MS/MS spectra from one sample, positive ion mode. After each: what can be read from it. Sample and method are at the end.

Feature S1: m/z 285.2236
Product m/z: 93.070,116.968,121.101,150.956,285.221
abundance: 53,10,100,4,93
ion: C7H9+,-,C9H13+,-,C20H29O+ (precursor)
Assignment: Ion formula probably C20H29O+. Estimated probability 0.80. RT 3792 s.

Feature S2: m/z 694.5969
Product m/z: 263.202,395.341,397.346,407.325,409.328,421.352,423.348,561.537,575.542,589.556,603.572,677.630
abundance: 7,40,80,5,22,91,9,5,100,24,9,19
ion: C17H27O2+,-,-,-,-,C23H49O6+,C26H47O4+,C41H69+,-,C39H73O3+,C40H75O3+ loss of C2H5NO3,-
Assignment: Composition C42H80NO6+; not identified further. Likely class: Glycerolipids. This scan alone may not settle the call. Estimated probability 0.96. RT 3810 s.

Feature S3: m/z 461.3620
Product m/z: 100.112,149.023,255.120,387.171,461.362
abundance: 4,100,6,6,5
ion: -,C8H5O3+,-,-,C29H49O4+ (precursor)
Assignment: C29H49O4+; most likely C29H48O4 as [M+H]+. No structure assigned. Estimated probability 0.92. RT 3820 s.
Ranked candidates for C29H48O4 [M+H]+: 1-O-decyl 2-O-undecyl benzene-1,2-dicarboxylate, CCCCCCCCCCCOC(=O)c1ccccc1C(=O)OCCCCCCCCCC 0.16 | 2-henicosoxycarbonylbenzoic acid, CCCCCCCCCCCCCCCCCCCCCOC(=O)c1ccccc1C(=O)O 0.10 | 2-O-heptan-2-yl 1-O-tetradecyl benzene-1,2-dicarboxylate, CCCCCCCCCCCCCCOC(=O)c1ccccc1C(=O)OC(C)CCCCC 0.03 | other 0.71

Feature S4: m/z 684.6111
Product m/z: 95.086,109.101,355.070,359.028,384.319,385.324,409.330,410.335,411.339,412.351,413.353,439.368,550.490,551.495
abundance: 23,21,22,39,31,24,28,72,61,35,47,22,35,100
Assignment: Ion formula probably C41H82NO6+. This scan alone may not settle the call. RT 3838 s.

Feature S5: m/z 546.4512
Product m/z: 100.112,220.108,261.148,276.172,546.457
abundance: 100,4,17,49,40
ion: C6H14N+,-,C16H21O3+,C17H24O3+•,C34H60NO4+ (precursor)
Assignment: Ion formula probably C34H60NO4+. This scan alone may not settle the call. Estimated probability 0.63. RT 3877 s.

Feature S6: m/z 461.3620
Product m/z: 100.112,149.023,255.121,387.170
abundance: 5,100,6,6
ion: -,C8H5O3+,-,-
Assignment: C29H49O4+; most likely C29H48O4 as [M+H]+. No structure assigned. Estimated probability 0.92. RT 3882 s.
Ranked candidates for C29H48O4 [M+H]+: 1-O-decyl 2-O-undecyl benzene-1,2-dicarboxylate, CCCCCCCCCCCOC(=O)c1ccccc1C(=O)OCCCCCCCCCC 0.16 | 2-henicosoxycarbonylbenzoic acid, CCCCCCCCCCCCCCCCCCCCCOC(=O)c1ccccc1C(=O)O 0.10 | 2-O-heptan-2-yl 1-O-tetradecyl benzene-1,2-dicarboxylate, CCCCCCCCCCCCCCOC(=O)c1ccccc1C(=O)OC(C)CCCCC 0.03 | other 0.71

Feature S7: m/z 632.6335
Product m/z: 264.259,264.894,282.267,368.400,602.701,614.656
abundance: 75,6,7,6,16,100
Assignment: Composition C42H82NO2+; not identified further. This scan alone may not settle the call. Some main peaks are unassigned, so the spectrum may be mixed. RT 3889 s.

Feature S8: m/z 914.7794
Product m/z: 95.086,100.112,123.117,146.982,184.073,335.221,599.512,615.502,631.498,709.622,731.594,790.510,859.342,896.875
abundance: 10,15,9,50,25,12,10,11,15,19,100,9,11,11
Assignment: Small ions: 123.117 C9H15+, 100.112 C6H14N+, 95.086 C7H11+. RT 3889 s.

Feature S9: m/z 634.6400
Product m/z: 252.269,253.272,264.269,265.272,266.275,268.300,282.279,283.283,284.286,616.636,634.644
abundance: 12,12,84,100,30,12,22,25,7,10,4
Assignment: Ion formula probably C42H82NO2+. What was isolated is the M+2 isotope of that ion. RT 3895 s.

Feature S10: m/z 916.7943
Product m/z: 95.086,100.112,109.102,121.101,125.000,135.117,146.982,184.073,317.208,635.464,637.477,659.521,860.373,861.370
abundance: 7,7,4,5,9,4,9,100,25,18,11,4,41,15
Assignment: Small ions: 121.101 C9H13+, 100.112 C6H14N+, 95.086 C7H11+. RT 3926 s.

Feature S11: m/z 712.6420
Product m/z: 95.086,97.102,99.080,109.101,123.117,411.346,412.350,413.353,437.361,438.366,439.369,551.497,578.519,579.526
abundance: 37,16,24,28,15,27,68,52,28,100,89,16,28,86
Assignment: Ion formula probably C43H86NO6+. RT 3934 s.

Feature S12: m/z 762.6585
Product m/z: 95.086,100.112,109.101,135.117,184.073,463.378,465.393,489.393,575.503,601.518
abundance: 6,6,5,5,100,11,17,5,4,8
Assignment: Small ions: 135.117 C10H15+, 100.112 C6H14N+, 95.086 C7H11+. RT 3966 s.

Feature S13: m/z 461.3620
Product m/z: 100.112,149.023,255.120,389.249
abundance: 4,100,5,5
ion: -,C8H5O3+,-,-
Assignment: C29H49O4+; most likely C29H48O4 as [M+H]+. No structure assigned. Estimated probability 0.90. RT 3975 s.
Ranked candidates for C29H48O4 [M+H]+: 1-O-decyl 2-O-undecyl benzene-1,2-dicarboxylate, CCCCCCCCCCCOC(=O)c1ccccc1C(=O)OCCCCCCCCCC 0.16 | 2-henicosoxycarbonylbenzoic acid, CCCCCCCCCCCCCCCCCCCCCOC(=O)c1ccccc1C(=O)O 0.10 | 2-O-heptan-2-yl 1-O-tetradecyl benzene-1,2-dicarboxylate, CCCCCCCCCCCCCCOC(=O)c1ccccc1C(=O)OC(C)CCCCC 0.03 | other 0.71

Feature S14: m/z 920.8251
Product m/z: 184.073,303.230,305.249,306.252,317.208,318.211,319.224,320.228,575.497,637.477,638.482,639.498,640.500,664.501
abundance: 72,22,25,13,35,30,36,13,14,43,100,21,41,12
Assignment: No annotation. RT 3978 s.

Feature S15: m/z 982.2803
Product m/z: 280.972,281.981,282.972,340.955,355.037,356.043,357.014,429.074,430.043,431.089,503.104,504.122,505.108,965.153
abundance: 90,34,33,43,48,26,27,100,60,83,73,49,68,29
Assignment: Reads as siloxane background ion. This scan alone may not settle the call. Estimated probability 0.93. RT 4013 s.

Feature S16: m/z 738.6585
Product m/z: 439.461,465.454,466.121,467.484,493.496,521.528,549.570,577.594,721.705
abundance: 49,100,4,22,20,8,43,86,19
ion: -,-,-,C31H63O2+,C33H65O2+,C35H69O2+,-,C39H77O2+,-
Assignment: Composition C45H88NO6+; not identified further. This scan alone may not settle the call. Estimated probability 0.98. RT 4018 s.

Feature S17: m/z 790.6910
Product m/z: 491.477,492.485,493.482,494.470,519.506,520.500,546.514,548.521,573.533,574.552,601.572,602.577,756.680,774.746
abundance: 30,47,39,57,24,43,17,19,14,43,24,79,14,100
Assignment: Ion formula probably C49H92NO6+. RT 4034 s.

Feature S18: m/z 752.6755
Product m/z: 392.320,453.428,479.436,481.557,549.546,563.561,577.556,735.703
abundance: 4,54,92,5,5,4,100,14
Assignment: Ion formula probably C46H90NO6+. RT 4056 s.

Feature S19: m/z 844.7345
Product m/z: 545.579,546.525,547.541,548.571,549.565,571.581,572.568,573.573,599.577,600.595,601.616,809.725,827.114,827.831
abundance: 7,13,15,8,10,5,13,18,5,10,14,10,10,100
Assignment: Ion formula probably C53H98NO6+. This scan alone may not settle the call. Some main peaks are unassigned, so the spectrum may be mixed. RT 4057 s.

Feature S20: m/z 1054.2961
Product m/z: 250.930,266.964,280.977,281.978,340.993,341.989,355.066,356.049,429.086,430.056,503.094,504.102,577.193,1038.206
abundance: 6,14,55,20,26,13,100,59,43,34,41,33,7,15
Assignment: Reads as siloxane background ion. This scan alone may not settle the call. Estimated probability 0.93. RT 4065 s.

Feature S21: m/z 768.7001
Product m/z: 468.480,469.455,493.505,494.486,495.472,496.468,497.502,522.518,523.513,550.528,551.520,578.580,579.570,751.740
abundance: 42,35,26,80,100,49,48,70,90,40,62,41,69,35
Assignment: Ion formula probably C47H92NO6+. What was isolated is the M+2 isotope of that ion. RT 4084 s.

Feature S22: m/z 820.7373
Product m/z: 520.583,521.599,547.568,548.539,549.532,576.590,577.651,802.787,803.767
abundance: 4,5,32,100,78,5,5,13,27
ion: C36H74N+,-,-,C36H70NO2+,-,-,-,-,-
Assignment: Ion formula probably C51H98NO6+. Estimated probability 0.73. RT 4088 s.

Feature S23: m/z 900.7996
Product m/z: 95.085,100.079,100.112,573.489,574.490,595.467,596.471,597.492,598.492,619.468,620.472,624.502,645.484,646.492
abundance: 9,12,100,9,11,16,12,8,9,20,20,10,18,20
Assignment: Ion formula probably C57H106NO6+. RT 4104 s.

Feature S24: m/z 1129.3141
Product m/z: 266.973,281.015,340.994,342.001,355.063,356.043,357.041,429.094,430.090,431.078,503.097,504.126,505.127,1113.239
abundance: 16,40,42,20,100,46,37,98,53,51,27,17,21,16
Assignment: Reads as siloxane background ion. This scan alone may not settle the call. Estimated probability 0.93. RT 4107 s.

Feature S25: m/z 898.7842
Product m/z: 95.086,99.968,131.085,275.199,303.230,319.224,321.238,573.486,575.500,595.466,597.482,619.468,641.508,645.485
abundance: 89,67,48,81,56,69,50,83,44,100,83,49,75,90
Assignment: Composition C57H104NO6+; not identified further. RT 4112 s.

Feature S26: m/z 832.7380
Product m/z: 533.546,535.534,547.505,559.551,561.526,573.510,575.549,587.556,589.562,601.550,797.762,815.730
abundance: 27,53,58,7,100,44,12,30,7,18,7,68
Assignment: Ion formula probably C52H98NO6+. This scan alone may not settle the call. RT 4127 s.

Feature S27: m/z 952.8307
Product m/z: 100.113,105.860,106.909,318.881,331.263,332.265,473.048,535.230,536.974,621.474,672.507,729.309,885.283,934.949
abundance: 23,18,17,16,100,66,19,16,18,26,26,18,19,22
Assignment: Ion formula probably C61H110NO6+. RT 4127 s.

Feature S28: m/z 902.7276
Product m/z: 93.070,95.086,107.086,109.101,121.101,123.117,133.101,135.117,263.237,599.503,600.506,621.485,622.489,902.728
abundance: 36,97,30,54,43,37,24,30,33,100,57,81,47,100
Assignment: Small ions: 135.117 C10H15+, 133.101 C10H13+, 123.117 C9H15+, 121.101 C9H13+, 109.101 C8H13+, 107.086 C8H11+, 95.086 C7H11+, 93.070 C7H9+. RT 4131 s.

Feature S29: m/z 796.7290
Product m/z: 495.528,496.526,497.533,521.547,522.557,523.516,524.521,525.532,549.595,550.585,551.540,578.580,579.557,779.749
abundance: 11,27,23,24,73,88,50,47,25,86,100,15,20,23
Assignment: Ion formula probably C49H96NO6+. What was isolated is the M+2 isotope of that ion. RT 4141 s.

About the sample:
Species: Mus musculus
MS platform: LTQ Orbitrap Velos Pro
Preparation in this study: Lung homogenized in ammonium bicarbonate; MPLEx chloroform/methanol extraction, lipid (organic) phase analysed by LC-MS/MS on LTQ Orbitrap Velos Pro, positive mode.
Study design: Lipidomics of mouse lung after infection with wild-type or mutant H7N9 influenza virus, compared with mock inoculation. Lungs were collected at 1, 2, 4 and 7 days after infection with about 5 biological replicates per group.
Material: lung
Treatment: mock inoculation (PBS)
Time: 1 days
Method: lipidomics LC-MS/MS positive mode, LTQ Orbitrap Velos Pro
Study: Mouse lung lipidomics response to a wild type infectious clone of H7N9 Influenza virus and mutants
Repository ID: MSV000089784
